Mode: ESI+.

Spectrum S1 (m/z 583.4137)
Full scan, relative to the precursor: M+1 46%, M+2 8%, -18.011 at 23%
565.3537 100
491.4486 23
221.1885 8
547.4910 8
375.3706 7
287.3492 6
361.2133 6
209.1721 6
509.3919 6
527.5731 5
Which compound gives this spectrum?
Best ion formula, uncertain: C40H55O3+. This ion alone may not settle the call. Much of the strong signal is not assigned to this ion. It comes off at 93.9 min. Collision energy 35.

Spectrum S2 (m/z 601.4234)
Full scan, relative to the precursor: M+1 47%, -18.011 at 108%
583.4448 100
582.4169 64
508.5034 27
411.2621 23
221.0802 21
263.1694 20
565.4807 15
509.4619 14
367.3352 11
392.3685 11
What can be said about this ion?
Best ion formula, uncertain: C40H57O4+. A better scan would help confirm this. Much of the strong signal is not assigned to this ion. It comes off at 93.9 min. Collision energy 35.

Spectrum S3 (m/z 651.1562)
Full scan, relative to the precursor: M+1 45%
271.1545 100 C14H23O5+
519.2192 62
433.2551 6
475.2230 5
565.0594 5
633.5834 4
632.8283 3
403.3011 3
313.2244 2
632.2240 2
Annotation?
Best ion formula, uncertain: C27H32NaO17+. A better scan would help confirm this. (p = 0.71). It comes off at 93.6 min. Collision energy 35.

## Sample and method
Listed for the study as a whole: Petroselinum crispum, blank sample
Acquired on: LTQ-FT (Thermo Fisher Scientific)
This injection: tissue: shoot; organism: Petroselinum crispum; treatment: cultivation shelf grown, 15N labeled
Dataset: LC-MS analysis of parsley
